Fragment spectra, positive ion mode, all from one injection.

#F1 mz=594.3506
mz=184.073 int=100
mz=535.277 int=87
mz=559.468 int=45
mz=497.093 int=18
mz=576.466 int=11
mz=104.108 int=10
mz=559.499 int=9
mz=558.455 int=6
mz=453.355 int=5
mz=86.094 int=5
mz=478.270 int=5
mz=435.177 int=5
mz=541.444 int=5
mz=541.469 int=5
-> Best ion formula, uncertain: C30H54NNaO7P+. Confidence 0.79. RT 2.0 min.
Peaks:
m/z 535.277 C27H45NaO7P+ loss of C3H9N
m/z 478.270 C24H42NNaO5P+
m/z 104.108 C5H14NO+

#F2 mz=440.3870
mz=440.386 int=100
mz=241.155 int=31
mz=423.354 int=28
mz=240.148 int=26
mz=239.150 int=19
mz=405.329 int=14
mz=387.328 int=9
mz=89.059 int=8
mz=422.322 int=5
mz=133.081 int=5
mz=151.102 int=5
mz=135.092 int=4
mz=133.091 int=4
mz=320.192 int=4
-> By mass alone: 135.092 C8H11N2+, 89.059 C4H9O2+. No formula scored well. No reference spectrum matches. RT 2.1 min.

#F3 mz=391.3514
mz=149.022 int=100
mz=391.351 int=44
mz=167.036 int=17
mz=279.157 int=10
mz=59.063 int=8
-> Best ion formula, uncertain: C21H47N2O4+. Another ion of the same compound would help confirm this. RT 2.3 min.

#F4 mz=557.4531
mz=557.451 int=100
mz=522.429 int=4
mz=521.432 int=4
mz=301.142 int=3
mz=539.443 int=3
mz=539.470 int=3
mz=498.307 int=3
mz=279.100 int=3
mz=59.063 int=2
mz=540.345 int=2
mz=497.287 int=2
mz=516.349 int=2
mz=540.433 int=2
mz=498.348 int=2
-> Precursor loses H2O to 539.443, 2 H2O to 521.432. No formula scored well. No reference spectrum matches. RT 2.4 min.

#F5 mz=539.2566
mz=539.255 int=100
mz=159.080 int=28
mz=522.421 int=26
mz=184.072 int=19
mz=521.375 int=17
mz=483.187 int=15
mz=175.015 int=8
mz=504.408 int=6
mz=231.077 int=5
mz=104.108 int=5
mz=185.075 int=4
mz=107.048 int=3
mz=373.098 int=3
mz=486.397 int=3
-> By mass alone: 104.108 C5H14NO+. No formula scored well. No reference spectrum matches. RT 3.0 min.

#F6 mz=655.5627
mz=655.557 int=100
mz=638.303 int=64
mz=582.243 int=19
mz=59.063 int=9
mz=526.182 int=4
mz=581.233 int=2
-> Ion formula C38H75N2O6+; adduct and structure open. Another ion of the same compound would help confirm this. RT 3.0 min.

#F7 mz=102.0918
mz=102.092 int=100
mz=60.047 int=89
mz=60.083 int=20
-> Best ion formula, uncertain: C5H12NO+. RT 3.0 min.

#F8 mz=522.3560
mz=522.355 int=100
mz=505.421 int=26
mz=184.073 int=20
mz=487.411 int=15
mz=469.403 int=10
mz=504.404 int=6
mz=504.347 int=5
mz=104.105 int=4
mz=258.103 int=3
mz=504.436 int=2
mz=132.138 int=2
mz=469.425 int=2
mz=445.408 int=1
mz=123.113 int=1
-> Ion formula C26H53NO7P+; adduct and structure open. RT 3.0 min.

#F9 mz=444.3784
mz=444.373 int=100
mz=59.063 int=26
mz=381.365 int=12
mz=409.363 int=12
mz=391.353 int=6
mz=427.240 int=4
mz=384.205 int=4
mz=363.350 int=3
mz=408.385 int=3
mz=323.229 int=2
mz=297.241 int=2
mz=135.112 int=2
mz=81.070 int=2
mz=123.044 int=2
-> By mass alone: 135.112 C5H15N2O2+, 81.070 C6H9+. No formula scored well. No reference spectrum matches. RT 3.1 min.

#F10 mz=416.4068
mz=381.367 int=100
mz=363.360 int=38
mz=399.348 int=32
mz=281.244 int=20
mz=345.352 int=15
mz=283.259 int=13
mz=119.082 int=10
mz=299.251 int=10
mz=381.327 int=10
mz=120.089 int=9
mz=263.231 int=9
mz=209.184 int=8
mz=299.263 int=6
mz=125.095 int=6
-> Best ion formula, uncertain: C25H54NO3+. This scan alone may not settle the call. RT 3.3 min.

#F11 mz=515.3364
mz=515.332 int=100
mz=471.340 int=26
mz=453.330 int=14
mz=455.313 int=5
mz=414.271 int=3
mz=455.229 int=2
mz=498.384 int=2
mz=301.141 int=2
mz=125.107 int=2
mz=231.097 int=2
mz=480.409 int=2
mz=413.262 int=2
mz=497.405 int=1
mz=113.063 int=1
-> Best ion formula, uncertain: C29H48NaO6+. This scan alone may not settle the call. RT 3.5 min.

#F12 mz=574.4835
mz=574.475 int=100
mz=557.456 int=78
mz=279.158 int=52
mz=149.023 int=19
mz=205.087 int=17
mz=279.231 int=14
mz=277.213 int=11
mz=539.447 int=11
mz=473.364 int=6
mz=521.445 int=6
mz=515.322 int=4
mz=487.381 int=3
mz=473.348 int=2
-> Precursor loses NH3 to 557.456, H2O + NH3 to 539.447. Tentative formulas, best first: C36H64NO4+ (score 0.89, explains 73%). If right, neutral C36H60O4, [M+NH4]+. Under C36H64NO4+: assigned ions: 557.456 C36H61O4+, 539.447 C36H59O3+, 473.364 C30H49O4+, 279.231 C18H31O2+, 279.158 C16H23O4+, 205.087 C12H13O3+, 149.023 C8H5O3+. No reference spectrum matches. RT 3.7 min.

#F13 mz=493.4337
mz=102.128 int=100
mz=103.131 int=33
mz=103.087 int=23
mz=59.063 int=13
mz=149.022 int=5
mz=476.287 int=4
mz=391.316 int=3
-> By mass alone: 103.087 C4H11N2O+, 102.128 C6H16N+. No formula scored well. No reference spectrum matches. RT 4.0 min.

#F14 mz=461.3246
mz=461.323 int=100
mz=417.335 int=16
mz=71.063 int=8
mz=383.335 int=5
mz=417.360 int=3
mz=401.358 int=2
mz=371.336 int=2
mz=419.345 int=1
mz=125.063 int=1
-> Ion formula C26H46NaO5+; adduct and structure open. Another ion of the same compound would help confirm this. RT 4.0 min.

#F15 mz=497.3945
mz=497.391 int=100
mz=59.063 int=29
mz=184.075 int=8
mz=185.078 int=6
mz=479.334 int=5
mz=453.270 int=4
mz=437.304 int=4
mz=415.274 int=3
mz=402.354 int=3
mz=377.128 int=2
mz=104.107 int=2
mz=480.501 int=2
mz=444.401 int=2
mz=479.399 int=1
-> Ion formula C28H53N2O5+; adduct and structure open. Another ion of the same compound would help confirm this. RT 4.0 min.

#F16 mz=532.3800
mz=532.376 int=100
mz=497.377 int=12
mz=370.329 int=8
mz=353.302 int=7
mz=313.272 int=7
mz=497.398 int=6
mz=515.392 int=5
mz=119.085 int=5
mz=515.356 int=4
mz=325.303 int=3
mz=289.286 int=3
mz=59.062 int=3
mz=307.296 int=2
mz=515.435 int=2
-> Precursor loses C6H10O5 to 370.329. By mass alone: 119.085 C9H11+. No formula scored well. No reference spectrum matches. RT 4.1 min.

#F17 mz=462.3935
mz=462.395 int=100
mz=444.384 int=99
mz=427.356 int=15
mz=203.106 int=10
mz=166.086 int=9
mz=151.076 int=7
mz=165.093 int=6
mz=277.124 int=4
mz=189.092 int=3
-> Best ion formula, uncertain: C29H52NO3+. Confidence 0.67. RT 4.2 min.
Peaks:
m/z 462.395 precursor
m/z 444.384 C29H50NO2+ loss of H2O
m/z 427.356 C29H47O2+ loss of H2O + NH3
m/z 203.106 C13H15O2+
m/z 166.086 C9H12NO2+

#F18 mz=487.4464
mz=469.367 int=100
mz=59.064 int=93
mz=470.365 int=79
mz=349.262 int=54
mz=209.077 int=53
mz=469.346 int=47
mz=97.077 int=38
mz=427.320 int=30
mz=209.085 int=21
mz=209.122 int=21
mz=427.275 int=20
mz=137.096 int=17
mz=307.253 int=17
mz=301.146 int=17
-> By mass alone: 137.096 C9H13O+. No formula scored well. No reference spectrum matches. RT 4.6 min.

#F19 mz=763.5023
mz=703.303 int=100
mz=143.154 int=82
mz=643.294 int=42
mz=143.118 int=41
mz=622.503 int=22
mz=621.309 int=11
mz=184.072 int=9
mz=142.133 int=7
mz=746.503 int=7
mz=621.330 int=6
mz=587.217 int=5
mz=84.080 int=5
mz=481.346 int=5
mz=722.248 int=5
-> By mass alone: 143.154 C8H19N2+, 142.133 C7H16N3+. No formula scored well. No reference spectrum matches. RT 4.8 min.

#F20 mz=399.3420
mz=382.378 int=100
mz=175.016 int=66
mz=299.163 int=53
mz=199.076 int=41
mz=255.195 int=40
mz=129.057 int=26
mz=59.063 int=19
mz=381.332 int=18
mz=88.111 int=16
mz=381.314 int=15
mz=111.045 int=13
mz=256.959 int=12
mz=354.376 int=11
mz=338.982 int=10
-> Precursor loses H2O to 381.332. By mass alone: 111.045 C6H7O2+, 88.111 C5H14N+. No formula scored well. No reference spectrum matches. RT 4.9 min.

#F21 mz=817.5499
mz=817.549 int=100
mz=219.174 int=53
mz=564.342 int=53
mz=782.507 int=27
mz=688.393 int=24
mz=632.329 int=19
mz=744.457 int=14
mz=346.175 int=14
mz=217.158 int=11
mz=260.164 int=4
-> Likely formula C48H69N3O7 ([M+NH4]+, ion C48H73N4O7+). Likely class: Benzene and substituted derivatives. Confidence 0.74. RT 5.3 min.
Candidates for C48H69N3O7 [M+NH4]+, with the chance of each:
CC(C)(C)c1cc(Cn2c(=O)n(Cc3cc(C(C)(C)C)c(O)c(C(C)(C)C)c3)c(=O)n(C(O)c3cc(C(C)(C)C)c(O)c(C(C)(C)C)c3)c2=O)cc(C(C)(C)C)c1O (in silico) (0.12)
CC(C)(C)c1cc(Cn2c(=O)n(Cc3cc(C(C)(C)C)c(O)c(C(C)(C)C)c3)c(=O)n(Cc3cc(C(C)(C)C)c(O)c(C(C)(C)CO)c3)c2=O)cc(C(C)(C)C)c1O (in silico) (0.04)
none of these (0.84)
Peaks:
m/z 817.549 precursor
m/z 782.507 C48H68N3O6+ loss of H2O + NH3
m/z 744.457 C44H62N3O7+ loss of C4H11N
m/z 688.393 C40H54N3O7+
m/z 632.329 C36H46N3O7+
m/z 564.342 C33H46N3O5+
m/z 346.175 C18H24N3O4+
m/z 260.164 C16H22NO2+
m/z 219.174 C15H23O+
m/z 217.158 C15H21O+

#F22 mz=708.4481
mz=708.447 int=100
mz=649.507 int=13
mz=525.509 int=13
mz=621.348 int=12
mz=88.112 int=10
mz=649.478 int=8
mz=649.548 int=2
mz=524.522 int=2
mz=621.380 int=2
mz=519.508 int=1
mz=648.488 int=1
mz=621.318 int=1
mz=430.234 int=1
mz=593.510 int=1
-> Best ion formula, uncertain: C40H63NNaO8+. Another ion of the same compound would help confirm this. RT 5.4 min.

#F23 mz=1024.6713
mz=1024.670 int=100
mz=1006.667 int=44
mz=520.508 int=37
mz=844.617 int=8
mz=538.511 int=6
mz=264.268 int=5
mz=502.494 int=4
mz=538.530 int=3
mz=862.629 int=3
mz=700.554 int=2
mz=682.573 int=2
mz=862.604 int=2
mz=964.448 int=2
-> Tentatively iGb3Cer d18:1/16:0, CCCCCCCCCCCCCC=CC(O)C(COC1OC(CO)C(OC2OC(CO)C(O)C(OC3OC(CO)C(O)C(O)C3O)C2O)C(O)C1O)NC(=O)CCCCCCCCCCCCCCC or a related isomer (C52H97NO18, [M+H]+). Confidence 0.53. RT 5.7 min.
Candidates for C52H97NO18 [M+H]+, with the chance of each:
CCCCCCCCCCCCCC=CC(O)C(COC1OC(CO)C(OC2OC(CO)C(OC3OC(CO)C(O)C(O)C3O)C(O)C2O)C(O)C1O)NC(=O)CCCCCCCCCCCCCCC (0.27)
iGb3Cer d18:1/16:0, CCCCCCCCCCCCCC=CC(O)C(COC1OC(CO)C(OC2OC(CO)C(O)C(OC3OC(CO)C(O)C(O)C3O)C2O)C(O)C1O)NC(=O)CCCCCCCCCCCCCCC (0.07)
CCCCCCCCCCCCCC=CC(O)C(COC1OC(COC2OC(COC3OC(CO)C(O)C(O)C3O)C(O)C(O)C2O)C(O)C(O)C1O)NC(=O)CCCCCCCCCCCCCCC (0.04)
none of these (0.62)
Peaks:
m/z 1024.670 precursor
m/z 1006.667 C52H96NO17+ loss of H2O
m/z 862.629 C46H88NO13+
m/z 844.617 C46H86NO12+
m/z 264.268 C18H34N+

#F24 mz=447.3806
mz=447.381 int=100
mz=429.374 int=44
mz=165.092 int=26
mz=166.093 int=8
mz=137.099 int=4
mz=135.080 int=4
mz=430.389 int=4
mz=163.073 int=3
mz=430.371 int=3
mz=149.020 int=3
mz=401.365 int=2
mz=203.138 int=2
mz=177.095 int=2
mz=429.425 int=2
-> Tentative formulas, best first: C29H51O3+ (score 0.36, explains 38%). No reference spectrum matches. RT 6.2 min.

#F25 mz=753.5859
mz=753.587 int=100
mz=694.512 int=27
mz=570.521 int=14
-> Likely the lipid SM 36:1;O2 (C41H83N2O6P, [M+Na]+). Confidence 0.80. RT 6.7 min.
Peaks:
m/z 753.587 precursor
m/z 694.512 C38H74NNaO6P+ loss of C3H9N

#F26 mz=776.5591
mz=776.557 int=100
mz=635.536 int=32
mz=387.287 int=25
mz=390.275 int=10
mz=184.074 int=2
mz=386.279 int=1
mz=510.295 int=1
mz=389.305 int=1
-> Ion formula C45H79NO7P+; adduct and structure open. Confidence 0.99. RT 6.9 min.
Peaks:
m/z 776.557 precursor
m/z 390.275 C20H41NO4P+
m/z 387.287 C25H39O3+
m/z 184.074 C5H15NO4P+

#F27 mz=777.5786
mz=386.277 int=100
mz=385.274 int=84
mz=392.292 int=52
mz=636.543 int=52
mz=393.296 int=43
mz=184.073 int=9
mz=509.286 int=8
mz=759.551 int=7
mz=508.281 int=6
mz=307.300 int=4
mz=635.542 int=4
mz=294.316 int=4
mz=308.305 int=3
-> Best ion formula, uncertain: C46H82O7P+. Another ion of the same compound would help confirm this. Confidence 0.81. RT 7.2 min.
Peaks:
m/z 392.292 C24H40O4+•
m/z 385.274 C25H37O3+

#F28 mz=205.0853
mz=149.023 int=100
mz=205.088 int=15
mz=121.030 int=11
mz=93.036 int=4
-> [M+H-H2O]+ of C12H14O4; probably Monobutyl phthalate, CCCCOC(=O)c1ccccc1C(=O)O or a near isomer. Confidence 0.82. RT 7.6 min.
Candidates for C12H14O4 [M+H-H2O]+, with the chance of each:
Monobutyl phthalate, CCCCOC(=O)c1ccccc1C(=O)O (0.39)
none of these (0.61)
Peaks:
m/z 205.088 precursor
m/z 149.023 C8H5O3+ loss of C4H8

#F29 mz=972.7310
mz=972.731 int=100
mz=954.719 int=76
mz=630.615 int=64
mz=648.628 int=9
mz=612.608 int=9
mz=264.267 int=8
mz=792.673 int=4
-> Tentatively the lipid Hex2Cer 42:2;O2 (C54H101NO13, [M+H]+). Confidence 0.58. RT 7.7 min.
Peaks:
m/z 972.731 precursor
m/z 954.719 C54H100NO12+ loss of H2O
m/z 792.673 C48H90NO7+
m/z 648.628 C42H82NO3+
m/z 630.615 C42H80NO2+
m/z 612.608 C42H78NO+
m/z 264.267 C18H34N+

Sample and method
Study design: Aedes albopictus were reared under short-day (diapause-inducing) or long-day (diapause-averting) photoperiod. Eggs were snap-frozen 11 days after oviposition. The study compares metabolomic and lipidomic profiles of diapausing and non-diapausing eggs.
Method: QTOF positive mode
Material: pooled human plasma standard
Run type: standard
Project: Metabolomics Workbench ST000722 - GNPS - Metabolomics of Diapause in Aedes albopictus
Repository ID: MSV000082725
